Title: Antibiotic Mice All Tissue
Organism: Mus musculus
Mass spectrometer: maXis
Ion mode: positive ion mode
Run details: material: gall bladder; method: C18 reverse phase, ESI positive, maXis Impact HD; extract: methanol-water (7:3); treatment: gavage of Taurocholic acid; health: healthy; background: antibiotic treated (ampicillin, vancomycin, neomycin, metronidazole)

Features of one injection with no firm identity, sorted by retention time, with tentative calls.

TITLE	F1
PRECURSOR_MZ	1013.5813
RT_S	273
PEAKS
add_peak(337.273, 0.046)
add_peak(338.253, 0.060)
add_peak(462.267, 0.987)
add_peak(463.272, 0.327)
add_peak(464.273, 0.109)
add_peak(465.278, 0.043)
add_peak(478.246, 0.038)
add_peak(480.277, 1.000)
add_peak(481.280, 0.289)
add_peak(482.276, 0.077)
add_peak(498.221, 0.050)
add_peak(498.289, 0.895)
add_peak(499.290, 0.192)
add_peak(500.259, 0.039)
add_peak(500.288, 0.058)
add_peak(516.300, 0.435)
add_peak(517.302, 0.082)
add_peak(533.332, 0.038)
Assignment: Ion formula probably C52H89N2O13S2+. This ion alone may not settle the call. Confidence 0.64.
Peak formulas, by exact mass: 337.273 C21H37O3+

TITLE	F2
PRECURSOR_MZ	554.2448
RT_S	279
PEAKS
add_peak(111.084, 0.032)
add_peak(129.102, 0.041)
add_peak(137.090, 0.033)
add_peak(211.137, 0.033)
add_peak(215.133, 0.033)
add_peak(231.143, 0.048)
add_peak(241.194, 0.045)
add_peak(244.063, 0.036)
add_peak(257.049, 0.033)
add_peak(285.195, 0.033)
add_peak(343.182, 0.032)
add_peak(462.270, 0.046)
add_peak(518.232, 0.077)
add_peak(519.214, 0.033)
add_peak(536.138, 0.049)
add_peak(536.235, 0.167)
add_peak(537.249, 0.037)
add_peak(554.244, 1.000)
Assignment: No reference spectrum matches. No confident formula. Mass differences fit H2O to 536.235. By mass alone: 129.102 C6H13N2O+.

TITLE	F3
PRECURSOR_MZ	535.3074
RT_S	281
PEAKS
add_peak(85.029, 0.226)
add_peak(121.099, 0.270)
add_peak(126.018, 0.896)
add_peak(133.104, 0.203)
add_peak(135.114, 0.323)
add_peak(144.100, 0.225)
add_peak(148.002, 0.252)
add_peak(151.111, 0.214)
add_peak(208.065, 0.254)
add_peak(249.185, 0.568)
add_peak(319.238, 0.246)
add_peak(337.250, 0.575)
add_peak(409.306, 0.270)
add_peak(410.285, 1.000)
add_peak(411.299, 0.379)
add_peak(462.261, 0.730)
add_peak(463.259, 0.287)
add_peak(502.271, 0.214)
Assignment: Likely formula C25H46N2O8S ([M+H]+, ion C25H47N2O8S+). Confidence 0.71.
Structure candidates for C25H46N2O8S [M+H]+, most likely first: 21% C[N+](C)(C)CC(CC(=O)[O-])OC(=O)CCCCCCCC=CCCCCCC(=O)NCCS(=O)(=O)O (in silico) | 79% none of these
Peak formulas, by exact mass: 85.029 C4H5O2+ | 126.018 C5H4NO3+ | 133.104 C7H17S+ | 135.114 C5H15N2O2+ | 151.111 C10H15O+ | 208.065 C7H14NO4S+ | 249.185 C16H25O2+ | 319.238 C19H31N2O2+ | 411.299 C23H41NO5+• | 502.271 C24H42N2O7S+•

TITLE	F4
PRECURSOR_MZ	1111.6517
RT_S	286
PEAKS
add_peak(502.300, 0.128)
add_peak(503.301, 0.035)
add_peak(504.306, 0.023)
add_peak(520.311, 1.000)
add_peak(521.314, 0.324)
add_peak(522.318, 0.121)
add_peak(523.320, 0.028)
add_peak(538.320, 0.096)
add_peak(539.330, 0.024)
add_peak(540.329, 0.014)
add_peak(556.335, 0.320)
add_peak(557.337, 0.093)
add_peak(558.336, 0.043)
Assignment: Ion formula probably C58H99N2O14S2+. Some main peaks are unassigned, so the spectrum may be mixed.

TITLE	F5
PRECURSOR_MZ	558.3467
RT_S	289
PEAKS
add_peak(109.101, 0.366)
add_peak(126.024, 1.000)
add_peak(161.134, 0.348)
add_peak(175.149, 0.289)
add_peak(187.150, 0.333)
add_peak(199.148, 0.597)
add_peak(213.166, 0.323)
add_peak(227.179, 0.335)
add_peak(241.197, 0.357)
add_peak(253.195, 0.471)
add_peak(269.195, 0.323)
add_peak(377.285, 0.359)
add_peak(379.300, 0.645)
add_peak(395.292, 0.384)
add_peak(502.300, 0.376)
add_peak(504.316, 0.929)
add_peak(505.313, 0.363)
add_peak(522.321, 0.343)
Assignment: Likely formula C29H51NO7S ([M+H]+, ion C29H52NO7S+). Class: Steroids and steroid derivatives. Confidence 0.92.
Peak formulas, by exact mass: 109.101 C8H13+ | 161.134 C9H21S+ | 175.149 C13H19+ | 187.150 C11H23S+ | 199.148 C15H19+ | 213.166 C13H25S+ | 227.179 C17H23+ | 241.197 C15H29S+ | 253.195 C19H25+ | 395.292 C27H39O2+ | 504.316 C29H46NO4S+ (3 H2O lost) | 522.321 C29H48NO5S+ (2 H2O lost)

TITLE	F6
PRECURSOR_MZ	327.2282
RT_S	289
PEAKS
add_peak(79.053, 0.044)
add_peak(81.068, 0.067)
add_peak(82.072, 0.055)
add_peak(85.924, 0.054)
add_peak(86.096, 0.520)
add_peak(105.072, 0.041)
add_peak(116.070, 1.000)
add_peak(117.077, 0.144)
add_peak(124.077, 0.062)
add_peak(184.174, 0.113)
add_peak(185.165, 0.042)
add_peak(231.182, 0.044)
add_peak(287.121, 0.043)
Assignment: Ion formula probably C17H31N2O4+. Confidence 0.86.
Peak formulas, by exact mass: 79.053 C6H7+ | 86.096 C5H12N+ | 116.070 C5H10NO2+ | 185.165 C10H21N2O+

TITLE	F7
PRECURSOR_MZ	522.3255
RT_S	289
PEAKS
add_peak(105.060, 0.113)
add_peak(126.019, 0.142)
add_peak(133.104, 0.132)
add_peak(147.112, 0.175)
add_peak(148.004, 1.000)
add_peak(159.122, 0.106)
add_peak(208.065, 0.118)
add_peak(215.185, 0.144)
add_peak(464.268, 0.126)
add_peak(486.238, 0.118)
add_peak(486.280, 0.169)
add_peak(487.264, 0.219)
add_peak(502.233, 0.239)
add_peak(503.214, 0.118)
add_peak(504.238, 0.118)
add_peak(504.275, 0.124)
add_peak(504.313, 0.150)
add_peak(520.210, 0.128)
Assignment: Ion formula probably C29H48NO5S+. A better scan would help confirm this.

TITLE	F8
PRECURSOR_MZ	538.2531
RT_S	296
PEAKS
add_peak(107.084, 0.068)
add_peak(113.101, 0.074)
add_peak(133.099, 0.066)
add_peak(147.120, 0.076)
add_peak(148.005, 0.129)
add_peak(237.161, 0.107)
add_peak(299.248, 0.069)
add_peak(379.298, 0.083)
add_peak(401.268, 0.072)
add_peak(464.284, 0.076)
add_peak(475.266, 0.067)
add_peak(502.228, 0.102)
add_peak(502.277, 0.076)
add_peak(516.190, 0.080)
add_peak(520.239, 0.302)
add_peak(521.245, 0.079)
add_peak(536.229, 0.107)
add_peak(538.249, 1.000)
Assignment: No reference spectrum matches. No confident formula. Mass differences fit H2O to 520.239, 2 H2O to 502.228.

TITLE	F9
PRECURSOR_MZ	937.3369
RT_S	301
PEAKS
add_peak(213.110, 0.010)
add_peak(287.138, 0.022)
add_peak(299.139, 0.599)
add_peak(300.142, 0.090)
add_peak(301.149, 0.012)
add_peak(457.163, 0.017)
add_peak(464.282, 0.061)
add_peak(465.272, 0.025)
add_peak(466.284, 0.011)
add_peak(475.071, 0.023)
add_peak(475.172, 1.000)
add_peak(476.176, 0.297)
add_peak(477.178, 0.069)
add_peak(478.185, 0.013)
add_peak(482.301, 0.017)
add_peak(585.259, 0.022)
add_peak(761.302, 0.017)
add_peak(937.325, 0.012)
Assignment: [M+H]+ of C45H52N4O18; a weak lead is Bilirubin diglucuronide, C=CC1=C(C)C(=Cc2[nH]c(Cc3[nH]c(C=C4NC(=O)C(C)=C4C=C)c(C)c3CCC(=O)OC3OC(C(=O)O)C(O)C(O)C3O)c(CCC(=O)OC3OC(C(=O)O)C(O)C(O)C3O)c2C)NC1=O or something close to it. Class: Tetrapyrroles and derivatives. Confidence 0.52.
Structure candidates for C45H52N4O18 [M+H]+, most likely first: 30% Bilirubin diglucuronide, C=CC1=C(C)C(=Cc2[nH]c(Cc3[nH]c(C=C4NC(=O)C(C)=C4C=C)c(C)c3CCC(=O)OC3OC(C(=O)O)C(O)C(O)C3O)c(CCC(=O)OC3OC(C(=O)O)C(O)C(O)C3O)c2C)NC1=O | 4% C=CC1=C(C)C(OC(=O)C2OC(O)C(O)C(O)C2O)=NC1=Cc1[nH]c(Cc2[nH]c(C=C3N=C(OC(=O)C4OC(O)C(O)C(O)C4O)C(C=C)=C3C)c(C)c2CCC(=O)O)c(CCC(=O)O)c1C | 66% none of these
Peak formulas, by exact mass: 299.139 C17H19N2O3+ | 937.325 C45H53N4O18+ precursor

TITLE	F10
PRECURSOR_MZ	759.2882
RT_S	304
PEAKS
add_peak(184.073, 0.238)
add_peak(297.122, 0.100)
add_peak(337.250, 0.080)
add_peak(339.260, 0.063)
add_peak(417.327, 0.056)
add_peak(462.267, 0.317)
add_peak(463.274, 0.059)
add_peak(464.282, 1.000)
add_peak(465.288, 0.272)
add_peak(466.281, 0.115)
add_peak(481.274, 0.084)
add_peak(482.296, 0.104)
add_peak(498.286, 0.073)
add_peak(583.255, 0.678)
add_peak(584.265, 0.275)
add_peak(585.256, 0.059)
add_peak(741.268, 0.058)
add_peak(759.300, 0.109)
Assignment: Ion formula probably C39H43N4O12+. A better scan would help confirm this.

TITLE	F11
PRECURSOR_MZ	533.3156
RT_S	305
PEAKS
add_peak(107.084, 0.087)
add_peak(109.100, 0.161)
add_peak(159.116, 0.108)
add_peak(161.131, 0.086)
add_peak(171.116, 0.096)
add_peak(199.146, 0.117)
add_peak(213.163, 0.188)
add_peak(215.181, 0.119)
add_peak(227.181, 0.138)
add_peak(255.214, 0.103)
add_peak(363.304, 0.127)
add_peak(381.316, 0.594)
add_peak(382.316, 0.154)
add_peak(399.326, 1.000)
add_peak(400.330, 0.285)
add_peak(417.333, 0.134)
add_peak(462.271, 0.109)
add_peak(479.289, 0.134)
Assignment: [M+H]+ of C27H48O8S; a weak lead is CC(CCCC(CO)CO)C1CCC2C3C(O)CC4CC(OS(=O)(=O)O)CCC4(C)C3CC(O)C12C or something close to it. Class: Steroids and steroid derivatives. Confidence 0.52.
Structure candidates for C27H48O8S [M+H]+, most likely first: 25% 5b-Cyprinol sulfate, CC(CCCC(CO)COS(=O)(=O)O)C1CCC2C3C(O)CC4CC(O)CCC4(C)C3CC(O)C12C | 9% CC(CCCC(CO)CO)C1CCC2C3C(O)CC4CC(OS(=O)(=O)O)CCC4(C)C3CC(O)C12C | 3% CC(CO)C(CCC(C)C1CCC2C3C(O)CC4CC(O)CCC4(C)C3CC(O)C12C)OS(=O)(=O)O (in silico) | 63% none of these
Peak formulas, by exact mass: 109.100 C8H13+ | 159.116 C12H15+ | 171.116 C13H15+ | 199.146 C15H19+ | 213.163 C16H21+ | 215.181 C13H27S+ | 227.181 C14H27S+ | 255.214 C16H31S+ | 381.316 C24H45OS+ | 399.326 C24H47O2S+

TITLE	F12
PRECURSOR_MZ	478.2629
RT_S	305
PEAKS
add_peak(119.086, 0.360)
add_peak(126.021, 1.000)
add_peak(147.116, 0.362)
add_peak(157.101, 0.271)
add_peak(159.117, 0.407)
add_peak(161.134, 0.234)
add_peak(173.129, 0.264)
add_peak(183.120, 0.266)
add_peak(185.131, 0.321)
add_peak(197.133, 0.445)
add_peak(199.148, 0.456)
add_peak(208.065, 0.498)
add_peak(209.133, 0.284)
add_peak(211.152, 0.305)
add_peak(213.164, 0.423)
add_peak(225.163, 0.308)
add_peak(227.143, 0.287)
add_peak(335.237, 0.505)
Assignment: [M+H-2H2O]+ of C26H43NO7S; a weak lead is CC(CCC(=O)NCCS(=O)(=O)O)C1CCC2C3C(O)CC4CC(O)CCC4(C)C3CC(=O)C12C or something close to it. Class: Steroids and steroid derivatives. Confidence 0.67.
Structure candidates for C26H43NO7S [M+H-2H2O]+, most likely first: 18% CC(CCC(=O)NCCS(=O)(=O)O)C1CCC2C3C(O)CC4CC(O)CCC4(C)C3CC(=O)C12C | 82% none of these
Peak formulas, by exact mass: 119.086 C9H11+ | 126.021 C2H8NO3S+ | 147.116 C11H15+ | 157.101 C12H13+ | 159.117 C12H15+ | 183.120 C11H19S+ | 185.131 C14H17+ | 197.133 C15H17+ | 199.148 C15H19+ | 208.065 C7H14NO4S+ | 209.133 C16H17+ | 211.152 C13H23S+ | 213.164 C16H21+ | 225.163 C17H21+ | 227.143 C16H19O+

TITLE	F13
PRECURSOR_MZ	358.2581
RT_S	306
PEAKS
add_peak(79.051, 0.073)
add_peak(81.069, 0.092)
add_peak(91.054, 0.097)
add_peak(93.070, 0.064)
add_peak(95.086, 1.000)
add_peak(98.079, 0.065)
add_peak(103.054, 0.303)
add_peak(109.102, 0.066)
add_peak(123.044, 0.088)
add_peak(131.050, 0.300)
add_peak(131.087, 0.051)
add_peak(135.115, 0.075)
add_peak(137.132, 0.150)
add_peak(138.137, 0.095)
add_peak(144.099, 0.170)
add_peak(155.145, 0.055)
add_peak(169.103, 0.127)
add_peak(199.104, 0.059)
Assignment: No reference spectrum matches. No confident formula. By mass alone: 137.132 C10H17+, 109.102 C8H13+, 103.054 C8H7+, 95.086 C7H11+, 93.070 C7H9+, 91.054 C7H7+.

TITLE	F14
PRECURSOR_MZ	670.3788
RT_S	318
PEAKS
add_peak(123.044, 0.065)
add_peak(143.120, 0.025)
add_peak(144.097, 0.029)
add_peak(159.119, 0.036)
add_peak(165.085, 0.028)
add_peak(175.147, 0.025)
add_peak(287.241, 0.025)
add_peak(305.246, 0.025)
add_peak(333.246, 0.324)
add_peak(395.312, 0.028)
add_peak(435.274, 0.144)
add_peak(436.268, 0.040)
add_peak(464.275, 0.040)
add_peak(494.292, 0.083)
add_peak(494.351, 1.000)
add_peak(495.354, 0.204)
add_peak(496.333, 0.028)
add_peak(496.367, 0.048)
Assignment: Likely formula C34H55NO12 ([M+H]+, ion C34H56NO12+).

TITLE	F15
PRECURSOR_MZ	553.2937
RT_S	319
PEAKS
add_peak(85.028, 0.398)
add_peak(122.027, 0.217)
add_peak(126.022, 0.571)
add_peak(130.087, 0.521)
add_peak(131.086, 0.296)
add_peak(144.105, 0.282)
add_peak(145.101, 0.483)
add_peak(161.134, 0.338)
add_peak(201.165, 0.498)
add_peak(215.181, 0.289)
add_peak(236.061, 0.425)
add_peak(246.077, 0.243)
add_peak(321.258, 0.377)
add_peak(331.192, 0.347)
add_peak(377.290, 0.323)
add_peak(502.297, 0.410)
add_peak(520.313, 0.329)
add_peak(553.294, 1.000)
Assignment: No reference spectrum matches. No confident formula. By mass alone: 145.101 C11H13+, 131.086 C10H11+, 85.028 C4H5O2+.
